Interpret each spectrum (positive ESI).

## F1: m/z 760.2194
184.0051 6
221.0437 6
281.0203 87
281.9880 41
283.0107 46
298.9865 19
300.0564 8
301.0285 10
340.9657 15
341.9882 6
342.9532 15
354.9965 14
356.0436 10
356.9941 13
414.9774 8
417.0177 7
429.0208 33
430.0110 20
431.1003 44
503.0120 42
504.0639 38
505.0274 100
Likely siloxane background ion. This scan alone may not settle the call. It comes off at 22.6 min.

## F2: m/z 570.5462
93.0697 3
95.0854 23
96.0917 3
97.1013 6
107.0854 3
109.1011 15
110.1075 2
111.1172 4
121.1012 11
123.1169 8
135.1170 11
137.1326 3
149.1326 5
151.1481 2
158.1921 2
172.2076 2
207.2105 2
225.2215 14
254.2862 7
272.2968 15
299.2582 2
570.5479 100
Ion formula probably C35H72NO4+. This scan alone may not settle the call. It comes off at 22.6 min.
Assigned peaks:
  m/z 570.5479 C35H72NO4+ precursor
  m/z 299.2582 C18H35O3+
  m/z 225.2215 C15H29O+
  m/z 207.2105 C15H27+
  m/z 151.1481 C11H19+
  m/z 149.1326 C11H17+
  m/z 137.1326 C10H17+
  m/z 135.1170 C10H15+
  m/z 123.1169 C9H15+
  m/z 121.1012 C9H13+
  m/z 111.1172 C8H15+
  m/z 109.1011 C8H13+
  m/z 107.0854 C8H11+
  m/z 97.1013 C7H13+
  m/z 95.0854 C7H11+
  m/z 93.0697 C7H9+

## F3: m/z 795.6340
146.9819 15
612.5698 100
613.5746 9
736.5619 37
Likely formula C44H89N2O6P ([M+Na]+, ion C44H89N2NaO6P+). Class: Sphingolipids. It comes off at 22.7 min.
Assigned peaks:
  m/z 736.5619 C41H80NNaO6P+ loss of C3H9N
  m/z 146.9819 C2H5NaO4P+

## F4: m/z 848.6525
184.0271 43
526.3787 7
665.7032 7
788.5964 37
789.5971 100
Ion formula probably C50H91NO7P+. This scan alone may not settle the call. It comes off at 22.8 min.

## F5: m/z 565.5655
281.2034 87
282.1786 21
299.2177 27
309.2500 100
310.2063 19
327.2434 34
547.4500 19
The ion is C36H73N2O2+. This scan alone may not settle the call. Some main peaks are unassigned, so the spectrum may be mixed. It comes off at 22.8 min.

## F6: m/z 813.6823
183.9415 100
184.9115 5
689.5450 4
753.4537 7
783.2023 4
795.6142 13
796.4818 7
The ion is C47H94N2O6P+. This scan alone may not settle the call. Some main peaks are unassigned, so the spectrum may be mixed. It comes off at 22.8 min.

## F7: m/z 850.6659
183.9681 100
Ion formula probably C50H93NO7P+. This scan alone may not settle the call. Some main peaks are unassigned, so the spectrum may be mixed. It comes off at 22.8 min.

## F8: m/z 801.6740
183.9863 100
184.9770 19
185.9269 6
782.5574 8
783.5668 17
Ion formula probably C46H92N2O6P+. What was isolated is the M+2 isotope of that ion. It comes off at 22.9 min.

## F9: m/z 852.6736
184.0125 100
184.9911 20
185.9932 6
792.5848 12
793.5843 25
Ion formula probably C50H93NO7P+. What was isolated is the M+2 isotope of that ion. It comes off at 22.9 min.

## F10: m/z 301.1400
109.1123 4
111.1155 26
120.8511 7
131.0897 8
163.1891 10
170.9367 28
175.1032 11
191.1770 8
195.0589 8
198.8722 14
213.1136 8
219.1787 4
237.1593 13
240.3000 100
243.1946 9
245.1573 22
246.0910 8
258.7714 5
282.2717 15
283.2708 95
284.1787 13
Ion formula probably C16H22NaO4+. This scan alone may not settle the call. It comes off at 22.9 min.

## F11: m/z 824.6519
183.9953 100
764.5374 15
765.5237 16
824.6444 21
Likely the lipid PC O-40:4 (C48H90NO7P, [M+H]+). This scan alone may not settle the call. It comes off at 22.9 min.

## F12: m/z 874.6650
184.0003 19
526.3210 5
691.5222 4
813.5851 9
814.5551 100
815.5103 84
Ion formula probably C52H93NO7P+. This scan alone may not settle the call. Some main peaks are unassigned, so the spectrum may be mixed. It comes off at 22.9 min.

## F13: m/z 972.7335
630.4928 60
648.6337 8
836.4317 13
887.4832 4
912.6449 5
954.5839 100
The ion is C54H102NO13+. This scan alone may not settle the call. Some main peaks are unassigned, so the spectrum may be mixed. It comes off at 23.0 min.

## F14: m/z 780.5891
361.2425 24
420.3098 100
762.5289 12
Ion formula probably C45H83NO7P+. Class: Glycerophospholipids. It comes off at 23.0 min.
Assigned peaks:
  m/z 420.3098 C25H42NO4+

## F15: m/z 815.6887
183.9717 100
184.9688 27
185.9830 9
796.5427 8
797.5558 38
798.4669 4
Ion formula probably C47H94N2O6P+. What was isolated is the M+2 isotope of that ion. It comes off at 23.0 min.

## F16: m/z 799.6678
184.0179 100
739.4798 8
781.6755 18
Ion formula probably C46H92N2O6P+. It comes off at 23.1 min.

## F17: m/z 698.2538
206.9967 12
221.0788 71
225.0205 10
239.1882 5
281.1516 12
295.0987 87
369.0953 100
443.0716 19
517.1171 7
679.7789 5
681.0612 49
Likely siloxane background ion. This scan alone may not settle the call. It comes off at 23.1 min.

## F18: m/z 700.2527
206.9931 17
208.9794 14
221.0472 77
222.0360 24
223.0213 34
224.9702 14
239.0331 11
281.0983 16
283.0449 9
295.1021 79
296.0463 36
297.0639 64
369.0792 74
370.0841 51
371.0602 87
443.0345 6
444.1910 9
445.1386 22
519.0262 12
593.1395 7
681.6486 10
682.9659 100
Likely siloxane background ion. This scan alone may not settle the call. It comes off at 23.1 min.

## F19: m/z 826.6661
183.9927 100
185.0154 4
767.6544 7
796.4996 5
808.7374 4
Ion formula probably C48H93NO7P+. This scan alone may not settle the call. It comes off at 23.1 min.
Assigned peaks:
  m/z 183.9927 C7H5O4P+•

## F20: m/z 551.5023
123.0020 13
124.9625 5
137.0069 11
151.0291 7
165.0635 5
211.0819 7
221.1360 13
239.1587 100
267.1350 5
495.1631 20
The ion is C35H67O4+. This scan alone may not settle the call. Some main peaks are unassigned, so the spectrum may be mixed. It comes off at 23.1 min.

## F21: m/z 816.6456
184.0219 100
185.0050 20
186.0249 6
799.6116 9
Ion formula probably C46H91NO8P+. This scan alone may not settle the call. It comes off at 23.1 min.

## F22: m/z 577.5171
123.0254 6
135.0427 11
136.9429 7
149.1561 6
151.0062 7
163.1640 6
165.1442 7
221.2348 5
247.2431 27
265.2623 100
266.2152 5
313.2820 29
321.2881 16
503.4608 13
The ion is C37H69O4+. This scan alone may not settle the call. Some main peaks are unassigned, so the spectrum may be mixed. It comes off at 23.2 min.

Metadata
Species: Homo sapiens
Mass spectrometer: LTQ Velos ETD
Material: blood plasma
Clinical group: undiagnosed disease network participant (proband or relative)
Method: LC-MS/MS lipidomics positive mode
Title: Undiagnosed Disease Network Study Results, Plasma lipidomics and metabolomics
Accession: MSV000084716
